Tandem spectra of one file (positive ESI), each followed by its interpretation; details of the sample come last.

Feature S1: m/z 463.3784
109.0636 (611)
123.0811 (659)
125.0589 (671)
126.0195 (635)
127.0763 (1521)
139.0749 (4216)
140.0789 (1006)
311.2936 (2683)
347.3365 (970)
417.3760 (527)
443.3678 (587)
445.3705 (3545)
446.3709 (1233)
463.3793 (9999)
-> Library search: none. No confident formula. Fragments with one fitting formula: 127.0763 C7H11O2+, 126.0195 C5H4NO3+, 123.0811 C8H11O+. RT = 8.5 min

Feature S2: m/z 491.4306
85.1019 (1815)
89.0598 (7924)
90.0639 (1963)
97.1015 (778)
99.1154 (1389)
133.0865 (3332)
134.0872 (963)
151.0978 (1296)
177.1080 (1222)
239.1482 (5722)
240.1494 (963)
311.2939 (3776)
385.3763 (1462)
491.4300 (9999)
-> Fragment formulas: 97.1015 C7H13+, 85.1019 C6H13+. Likely formula C28H58O6 ([M+H]+, ion C28H59O6+). RT = 8.5 min

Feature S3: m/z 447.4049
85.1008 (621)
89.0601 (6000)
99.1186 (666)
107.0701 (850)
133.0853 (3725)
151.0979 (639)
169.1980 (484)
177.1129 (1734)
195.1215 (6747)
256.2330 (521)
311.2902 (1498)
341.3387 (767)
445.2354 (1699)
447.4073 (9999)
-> Fragment formulas: 107.0701 C4H11O3+, 85.1008 C6H13+. Likely formula C26H54O5 ([M+H]+, ion C26H55O5+). Confidence 0.92. RT = 8.5 min.
Structure candidates for C26H54O5 [M+H]+, most likely first: 2-[2-[2-(2-octadecoxyethoxy)ethoxy]ethoxy]ethanol, CCCCCCCCCCCCCCCCCCOCCOCCOCCOCCO, p=49% | none of these, p=51%

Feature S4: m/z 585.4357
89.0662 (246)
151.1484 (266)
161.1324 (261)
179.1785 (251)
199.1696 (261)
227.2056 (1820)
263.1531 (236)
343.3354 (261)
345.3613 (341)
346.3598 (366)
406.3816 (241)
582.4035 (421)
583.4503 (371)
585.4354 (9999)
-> Ion formula probably C31H62NaO8+. This scan alone may not settle the call. RT = 8.5 min

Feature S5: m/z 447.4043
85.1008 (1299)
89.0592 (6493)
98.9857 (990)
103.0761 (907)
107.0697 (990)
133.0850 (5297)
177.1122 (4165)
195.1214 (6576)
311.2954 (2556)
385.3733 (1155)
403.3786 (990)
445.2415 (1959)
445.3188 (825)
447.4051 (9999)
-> Ion formula probably C26H55O5+. This scan alone may not settle the call. RT = 8.6 min

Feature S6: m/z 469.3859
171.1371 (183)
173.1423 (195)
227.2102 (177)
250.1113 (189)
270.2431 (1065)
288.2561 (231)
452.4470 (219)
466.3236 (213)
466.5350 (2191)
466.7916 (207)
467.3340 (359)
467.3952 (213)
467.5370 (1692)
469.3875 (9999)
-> Ion formula C26H54NaO5+; adduct and structure open. This ion alone may not settle the call. RT = 8.6 min

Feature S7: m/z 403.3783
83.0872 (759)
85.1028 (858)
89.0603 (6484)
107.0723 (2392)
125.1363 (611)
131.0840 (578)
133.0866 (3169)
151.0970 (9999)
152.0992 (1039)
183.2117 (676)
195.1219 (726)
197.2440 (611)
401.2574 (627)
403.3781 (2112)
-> Likely formula C24H50O4 ([M+H]+, ion C24H51O4+). This scan alone may not settle the call. Confidence 0.87. RT = 8.6 min.
Structure candidates for C24H50O4 [M+H]+, most likely first: 2-[2-(2-octadecoxyethoxy)ethoxy]ethanol, CCCCCCCCCCCCCCCCCCOCCOCCOCCO, p=31% | none of these, p=69%

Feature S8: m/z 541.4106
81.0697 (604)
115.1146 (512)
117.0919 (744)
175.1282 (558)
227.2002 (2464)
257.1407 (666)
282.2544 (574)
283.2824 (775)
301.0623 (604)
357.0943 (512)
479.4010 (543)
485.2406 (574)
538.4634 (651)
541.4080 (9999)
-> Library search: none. No confident formula. Fragments with one fitting formula: 117.0919 C6H13O2+, 81.0697 C6H9+. RT = 8.6 min

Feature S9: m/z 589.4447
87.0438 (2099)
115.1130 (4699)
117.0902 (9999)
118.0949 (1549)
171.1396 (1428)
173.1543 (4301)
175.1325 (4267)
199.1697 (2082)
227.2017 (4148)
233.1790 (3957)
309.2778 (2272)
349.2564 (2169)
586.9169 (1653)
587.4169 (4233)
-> Ion formula probably C36H61O6+. This scan alone may not settle the call. RT = 8.6 min

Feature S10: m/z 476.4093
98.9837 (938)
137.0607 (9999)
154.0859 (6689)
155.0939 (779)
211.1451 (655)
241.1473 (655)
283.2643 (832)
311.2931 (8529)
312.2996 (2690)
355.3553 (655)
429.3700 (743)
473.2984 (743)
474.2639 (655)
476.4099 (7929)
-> Fragment formulas: 154.0859 C8H12NO2+, 137.0607 C8H9O2+. Likely formula C30H53NO3 ([M+H]+, ion C30H54NO3+). Confidence 0.82. RT = 8.6 min.
Structure candidates for C30H53NO3 [M+H]+, most likely first: N-[2-(3,4-dihydroxyphenyl)ethyl]docosanamide, CCCCCCCCCCCCCCCCCCCCCC(=O)NCCc1ccc(O)c(O)c1 (in silico), p=21% | none of these, p=79%

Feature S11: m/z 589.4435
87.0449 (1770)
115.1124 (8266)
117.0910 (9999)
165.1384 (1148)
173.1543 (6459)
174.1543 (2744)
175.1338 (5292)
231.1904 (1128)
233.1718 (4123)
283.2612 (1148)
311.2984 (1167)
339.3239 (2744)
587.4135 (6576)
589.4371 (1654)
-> Ion formula probably C36H61O6+. This scan alone may not settle the call. Confidence 0.83. RT = 8.6 min

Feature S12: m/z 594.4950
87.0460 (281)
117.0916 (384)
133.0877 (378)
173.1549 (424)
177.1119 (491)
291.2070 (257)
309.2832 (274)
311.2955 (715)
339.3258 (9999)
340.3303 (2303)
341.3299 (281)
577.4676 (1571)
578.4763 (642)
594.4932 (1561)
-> Likely formula C32H64O8 ([M+NH4]+, ion C32H68NO8+). Much of the strong signal is not assigned to this ion. RT = 8.7 min

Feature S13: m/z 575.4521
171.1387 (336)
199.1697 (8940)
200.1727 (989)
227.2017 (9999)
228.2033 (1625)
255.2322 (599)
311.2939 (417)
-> Likely CCCCCCCCCCCC(=O)OCCOCCOCCOCCOCCOC(=O)CCCCCCCCC or a close isomer (C32H62O8, [M+H]+). Confidence 0.71. RT = 8.7 min.
Structure candidates for C32H62O8 [M+H]+, most likely first: CCCCCCCCCCCC(=O)OCCOCCOCCOCCOCCOC(=O)CCCCCCCCC, p=71% | none of these, p=29%

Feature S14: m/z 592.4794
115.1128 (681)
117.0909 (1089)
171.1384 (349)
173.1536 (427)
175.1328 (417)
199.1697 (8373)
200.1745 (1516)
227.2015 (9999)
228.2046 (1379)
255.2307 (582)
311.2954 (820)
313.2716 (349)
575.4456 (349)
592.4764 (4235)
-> Ion formula probably C32H66NO8+. This ion alone may not settle the call. Confidence 0.74. RT = 8.7 min

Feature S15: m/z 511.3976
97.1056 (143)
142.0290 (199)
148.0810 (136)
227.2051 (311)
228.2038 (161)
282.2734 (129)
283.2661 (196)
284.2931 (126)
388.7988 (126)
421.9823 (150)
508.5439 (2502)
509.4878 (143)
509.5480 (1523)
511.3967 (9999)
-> Ion formula probably C28H56NaO6+. This scan alone may not settle the call. RT = 8.7 min

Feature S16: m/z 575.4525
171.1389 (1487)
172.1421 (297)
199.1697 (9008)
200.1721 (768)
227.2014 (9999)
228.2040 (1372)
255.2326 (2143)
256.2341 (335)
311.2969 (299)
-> Main product ions: 255.2326 C16H31O2+, 227.2014 C14H27O2+, 199.1697 C12H23O2+. Likely CCCCCCCCCCCC(=O)OCCOCCOCCOCCOCCOC(=O)CCCCCCCCC or a close isomer (C32H62O8, [M+H]+). Confidence 0.71. RT = 8.7 min.
Structure candidates for C32H62O8 [M+H]+, most likely first: CCCCCCCCCCCC(=O)OCCOCCOCCOCCOCCOC(=O)CCCCCCCCC, p=71% | none of these, p=29%

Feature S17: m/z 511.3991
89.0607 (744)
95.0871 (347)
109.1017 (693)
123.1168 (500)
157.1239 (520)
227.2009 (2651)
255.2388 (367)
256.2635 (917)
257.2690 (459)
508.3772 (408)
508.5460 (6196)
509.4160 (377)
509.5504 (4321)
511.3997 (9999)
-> Ion formula probably C28H56NaO6+. This scan alone may not settle the call. RT = 8.7 min

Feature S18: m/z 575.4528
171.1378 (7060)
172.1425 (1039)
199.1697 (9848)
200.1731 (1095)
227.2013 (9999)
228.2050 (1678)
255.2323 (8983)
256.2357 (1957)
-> Ion formula probably C32H63O8+. Confidence 0.64. RT = 8.7 min.
Structure candidates for C32H62O8 [M+H]+, most likely first: CCCCCCCCCCCCCC(=O)OCCOCCOCCOCCOCCOC(=O)CCCCCCC (in silico), p=16% | none of these, p=84%

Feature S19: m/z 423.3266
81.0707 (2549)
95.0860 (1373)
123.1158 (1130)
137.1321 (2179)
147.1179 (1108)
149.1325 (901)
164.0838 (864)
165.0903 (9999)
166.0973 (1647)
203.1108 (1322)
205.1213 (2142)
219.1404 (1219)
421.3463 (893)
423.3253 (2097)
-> Ion formula C29H43O2+; adduct and structure open. This scan alone may not settle the call. Confidence 0.97. RT = 8.7 min.
Structure candidates, most likely first: Vatiquinone, CC(C)=CCCC(C)=CCCC(C)=CCCC(C)(O)CCC1=C(C)C(=O)C(C)=C(C)C1=O as [M+H-H2O]+, p=29% | CC(C)=CCCC(C)=CC=CC(C)=CCCC1(C)CCc2c(C)c(O)c(C)c(C)c2O1 as [M+H]+, p=24% | none of these, p=47%

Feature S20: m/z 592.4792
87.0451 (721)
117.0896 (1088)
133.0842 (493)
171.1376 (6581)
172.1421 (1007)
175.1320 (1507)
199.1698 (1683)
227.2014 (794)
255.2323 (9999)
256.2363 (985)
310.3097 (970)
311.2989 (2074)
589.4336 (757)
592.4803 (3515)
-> Ion formula probably C32H66NO8+. This ion alone may not settle the call. Confidence 0.72. RT = 8.7 min

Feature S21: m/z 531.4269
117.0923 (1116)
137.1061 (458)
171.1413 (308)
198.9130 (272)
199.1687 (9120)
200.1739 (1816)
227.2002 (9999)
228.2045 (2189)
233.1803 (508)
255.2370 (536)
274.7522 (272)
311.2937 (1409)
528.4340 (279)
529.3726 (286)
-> Ion formula C30H59O7+; adduct and structure open. This scan alone may not settle the call. Confidence 0.94. RT = 8.8 min.
Structure candidates for C30H58O7 [M+H]+, most likely first: CCCCCCCCC(=O)OCC(C)OCC(C)OCC(C)OCC(C)OC(=O)CCCCCCCC, p=7% | CC(C)CCCCCC(=O)OCC(C)OCC(C)OCC(C)OCC(C)OC(=O)CCCCCC(C)C, p=4% | none of these, p=89%

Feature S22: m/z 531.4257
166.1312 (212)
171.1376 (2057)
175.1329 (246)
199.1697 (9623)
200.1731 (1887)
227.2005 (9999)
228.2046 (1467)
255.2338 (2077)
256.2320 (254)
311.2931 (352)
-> Ion formula C30H59O7+; adduct and structure open. This scan alone may not settle the call. Confidence 0.94. RT = 8.8 min.
Structure candidates for C30H58O7 [M+H]+, most likely first: CCCCCCCCC(=O)OCC(C)OCC(C)OCC(C)OCC(C)OC(=O)CCCCCCCC, p=7% | CC(C)CCCCCC(=O)OCC(C)OCC(C)OCC(C)OCC(C)OC(=O)CCCCCC(C)C, p=4% | none of these, p=89%

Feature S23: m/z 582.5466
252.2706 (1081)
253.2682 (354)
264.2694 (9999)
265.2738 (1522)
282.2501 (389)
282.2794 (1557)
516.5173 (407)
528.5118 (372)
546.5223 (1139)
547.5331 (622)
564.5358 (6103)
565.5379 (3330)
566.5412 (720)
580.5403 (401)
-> Tentatively the lipid Cer 36:1;O3 (C36H71NO4, [M+H]+). This scan alone may not settle the call. Confidence 0.69. RT = 8.8 min

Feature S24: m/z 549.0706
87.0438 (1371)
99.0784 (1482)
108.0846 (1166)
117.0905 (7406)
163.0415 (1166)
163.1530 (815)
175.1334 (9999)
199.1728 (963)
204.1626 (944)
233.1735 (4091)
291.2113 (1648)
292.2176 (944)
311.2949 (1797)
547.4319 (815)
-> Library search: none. No confident formula. Fragments with one fitting formula: 87.0438 C4H7O2+. RT = 8.8 min

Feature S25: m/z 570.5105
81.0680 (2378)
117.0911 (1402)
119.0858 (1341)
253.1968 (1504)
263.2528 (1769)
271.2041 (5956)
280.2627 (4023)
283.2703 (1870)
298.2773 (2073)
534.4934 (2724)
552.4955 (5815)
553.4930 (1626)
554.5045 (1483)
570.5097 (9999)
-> Ion formula probably C34H68NO5+. RT = 8.9 min

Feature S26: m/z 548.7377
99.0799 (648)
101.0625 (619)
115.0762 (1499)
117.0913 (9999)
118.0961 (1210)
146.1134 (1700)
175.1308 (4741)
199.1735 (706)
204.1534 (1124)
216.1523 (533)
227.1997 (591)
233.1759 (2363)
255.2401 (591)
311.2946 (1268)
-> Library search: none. No confident formula. Fragments with one fitting formula: 117.0913 C6H13O2+, 115.0762 C6H11O2+. RT = 8.9 min

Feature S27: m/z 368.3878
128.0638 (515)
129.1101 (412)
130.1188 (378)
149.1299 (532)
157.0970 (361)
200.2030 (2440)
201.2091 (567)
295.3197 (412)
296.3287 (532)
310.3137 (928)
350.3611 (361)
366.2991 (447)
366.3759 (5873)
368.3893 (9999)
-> Ion formula probably C24H50NO+. This scan alone may not settle the call. RT = 8.9 min

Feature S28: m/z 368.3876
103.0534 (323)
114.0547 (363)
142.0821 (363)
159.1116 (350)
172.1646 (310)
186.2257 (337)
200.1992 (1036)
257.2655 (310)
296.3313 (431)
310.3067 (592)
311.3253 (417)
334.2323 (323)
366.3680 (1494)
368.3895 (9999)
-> Ion formula probably C24H50NO+. This scan alone may not settle the call. RT = 8.9 min

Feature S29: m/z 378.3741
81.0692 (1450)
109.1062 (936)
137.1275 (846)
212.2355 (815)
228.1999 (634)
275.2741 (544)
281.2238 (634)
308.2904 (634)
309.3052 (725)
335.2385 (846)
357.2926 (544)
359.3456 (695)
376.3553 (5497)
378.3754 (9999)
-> Ion formula probably C25H48NO+. This scan alone may not settle the call. RT = 8.9 min

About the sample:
Organism or sample type: Homo sapiens
Acquired on: maXis impact HD
Study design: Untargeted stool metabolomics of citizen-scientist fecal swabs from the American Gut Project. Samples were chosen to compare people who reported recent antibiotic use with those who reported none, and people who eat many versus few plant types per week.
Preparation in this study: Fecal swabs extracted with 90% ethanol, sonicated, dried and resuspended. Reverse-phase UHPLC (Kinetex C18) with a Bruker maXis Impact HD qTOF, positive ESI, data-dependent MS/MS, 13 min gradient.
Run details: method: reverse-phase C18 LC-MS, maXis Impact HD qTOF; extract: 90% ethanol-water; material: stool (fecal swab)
Project: American Gut Phase 1 - Metabolomics
